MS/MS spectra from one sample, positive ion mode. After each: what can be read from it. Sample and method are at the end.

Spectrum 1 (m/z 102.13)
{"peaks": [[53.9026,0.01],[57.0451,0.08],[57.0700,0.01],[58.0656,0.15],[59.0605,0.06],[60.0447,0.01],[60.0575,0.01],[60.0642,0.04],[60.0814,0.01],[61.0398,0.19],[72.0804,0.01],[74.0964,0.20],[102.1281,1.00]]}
Low-mass fragments fit 60.0814 C3H10N+, 58.0656 C3H8N+. Retention 9.4 min.

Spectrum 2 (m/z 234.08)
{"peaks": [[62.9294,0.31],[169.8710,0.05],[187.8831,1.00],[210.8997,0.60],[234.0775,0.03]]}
Reads as inorganic or metal-containing ion. (p = 0.80). Retention 9.2 min.

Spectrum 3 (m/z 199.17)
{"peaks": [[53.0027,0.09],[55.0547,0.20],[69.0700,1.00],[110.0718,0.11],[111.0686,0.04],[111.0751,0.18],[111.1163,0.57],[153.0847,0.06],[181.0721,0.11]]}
Low-mass fragments fit 111.1163 C8H15+, 69.0700 C5H9+, 55.0547 C4H7+. Retention 9.4 min.

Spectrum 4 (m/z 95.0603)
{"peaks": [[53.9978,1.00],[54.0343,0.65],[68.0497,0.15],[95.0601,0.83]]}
Low-mass fragments fit 68.0497 C4H6N+, 54.0343 C3H4N+. Retention 9.3 min.

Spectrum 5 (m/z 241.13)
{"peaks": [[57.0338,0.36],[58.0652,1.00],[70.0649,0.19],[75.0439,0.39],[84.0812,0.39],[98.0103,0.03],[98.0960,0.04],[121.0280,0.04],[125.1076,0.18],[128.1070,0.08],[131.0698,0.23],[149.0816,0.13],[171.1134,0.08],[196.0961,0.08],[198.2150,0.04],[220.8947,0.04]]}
Low-mass fragments fit 128.1070 C7H14NO+, 125.1076 C7H13N2+, 84.0812 C5H10N+, 75.0439 C3H7O2+, 70.0649 C4H8N+, 58.0652 C3H8N+, 57.0338 C3H5O+. Retention 9.3 min.

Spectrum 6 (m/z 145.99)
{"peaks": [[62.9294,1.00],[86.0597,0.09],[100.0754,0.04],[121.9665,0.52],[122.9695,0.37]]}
Reads as inorganic or metal-containing ion. (p = 0.80). Retention 9.3 min.

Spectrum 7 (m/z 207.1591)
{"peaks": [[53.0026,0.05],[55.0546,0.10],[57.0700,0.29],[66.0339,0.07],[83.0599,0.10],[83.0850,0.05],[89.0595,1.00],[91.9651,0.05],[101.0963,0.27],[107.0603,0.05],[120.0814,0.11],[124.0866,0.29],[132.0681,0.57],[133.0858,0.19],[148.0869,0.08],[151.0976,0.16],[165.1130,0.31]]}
Low-mass fragments fit 151.0976 C7H11N4+, 148.0869 C8H10N3+, 133.0858 C6H13O3+, 124.0866 C6H10N3+, 120.0814 C8H10N+, 101.0963 C6H13O+, 89.0595 C4H9O2+, 83.0599 C4H7N2+, 66.0339 C4H4N+, 57.0700 C4H9+. Retention 9.4 min.

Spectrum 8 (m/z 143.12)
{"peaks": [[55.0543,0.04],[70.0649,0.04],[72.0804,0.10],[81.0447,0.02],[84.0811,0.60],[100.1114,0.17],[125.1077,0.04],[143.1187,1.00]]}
Low-mass fragments fit 125.1077 C7H13N2+, 84.0811 C5H10N+. Retention 9.3 min.

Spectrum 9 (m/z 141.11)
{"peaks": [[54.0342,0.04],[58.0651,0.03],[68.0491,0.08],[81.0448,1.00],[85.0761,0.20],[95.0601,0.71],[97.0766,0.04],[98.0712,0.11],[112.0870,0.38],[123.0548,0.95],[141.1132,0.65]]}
No confident match or formula. Retention 9.3 min.

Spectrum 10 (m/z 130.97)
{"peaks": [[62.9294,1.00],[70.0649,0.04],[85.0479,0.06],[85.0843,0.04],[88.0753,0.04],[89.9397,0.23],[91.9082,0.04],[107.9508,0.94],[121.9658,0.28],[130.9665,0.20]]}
Reads as inorganic or metal-containing ion. (p = 0.80). Retention 9.5 min.

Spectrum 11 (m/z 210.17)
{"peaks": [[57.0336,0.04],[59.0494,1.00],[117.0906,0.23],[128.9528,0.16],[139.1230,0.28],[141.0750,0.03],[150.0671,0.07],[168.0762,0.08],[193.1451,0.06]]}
Low-mass fragments fit 139.1230 C8H15N2+. Retention 9.5 min.

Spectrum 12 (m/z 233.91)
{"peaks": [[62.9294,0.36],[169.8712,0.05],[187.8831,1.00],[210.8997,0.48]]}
Reads as inorganic or metal-containing ion. (p = 0.80). Retention 9.4 min.

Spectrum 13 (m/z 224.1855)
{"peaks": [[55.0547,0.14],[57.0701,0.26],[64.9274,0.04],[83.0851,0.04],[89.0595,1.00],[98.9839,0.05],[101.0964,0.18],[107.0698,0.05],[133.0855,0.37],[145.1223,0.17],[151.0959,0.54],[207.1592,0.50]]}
No confident match or formula. Retention 9.4 min.

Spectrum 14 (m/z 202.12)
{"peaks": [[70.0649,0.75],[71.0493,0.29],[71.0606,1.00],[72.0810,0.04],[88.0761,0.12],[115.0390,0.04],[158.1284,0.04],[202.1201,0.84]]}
Low-mass fragments fit 88.0761 C4H10NO+, 71.0606 C3H7N2+, 71.0493 C4H7O+, 70.0649 C4H8N+. Retention 9.2 min.

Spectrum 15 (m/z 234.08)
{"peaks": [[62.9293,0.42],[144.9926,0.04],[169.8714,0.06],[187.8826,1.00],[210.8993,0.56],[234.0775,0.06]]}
Reads as inorganic or metal-containing ion. (p = 0.80). Retention 9.5 min.

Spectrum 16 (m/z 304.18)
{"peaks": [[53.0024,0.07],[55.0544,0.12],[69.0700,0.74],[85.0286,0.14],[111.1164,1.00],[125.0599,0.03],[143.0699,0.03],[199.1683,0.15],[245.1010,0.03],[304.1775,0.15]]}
Low-mass fragments fit 111.1164 C8H15+, 85.0286 C4H5O2+, 69.0700 C5H9+, 55.0544 C4H7+. Retention 9.5 min.

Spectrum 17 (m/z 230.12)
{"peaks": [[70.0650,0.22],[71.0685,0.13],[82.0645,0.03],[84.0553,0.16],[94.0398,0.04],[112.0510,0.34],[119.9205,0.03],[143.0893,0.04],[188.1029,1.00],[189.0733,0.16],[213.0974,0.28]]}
Low-mass fragments fit 70.0650 C4H8N+. Retention 9.3 min.

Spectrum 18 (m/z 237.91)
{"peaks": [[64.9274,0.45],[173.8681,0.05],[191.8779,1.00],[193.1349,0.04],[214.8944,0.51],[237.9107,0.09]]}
Reads as inorganic or metal-containing ion. (p = 0.80). Retention 9.2 min.

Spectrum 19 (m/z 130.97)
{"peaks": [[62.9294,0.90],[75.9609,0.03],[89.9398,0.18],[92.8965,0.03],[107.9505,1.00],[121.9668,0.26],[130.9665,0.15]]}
Reads as inorganic or metal-containing ion. (p = 0.80). Retention 9.3 min.

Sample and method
Source: Homo sapiens
Instrument: Q Exactive
Extract: chloroform/methanol/water (1:3:1)
Smoking: NonSmoker
Material: urine
Method: pHILIC, Q Exactive, positive mode MS/MS
Clinical group: resistant hypertension patients
Title: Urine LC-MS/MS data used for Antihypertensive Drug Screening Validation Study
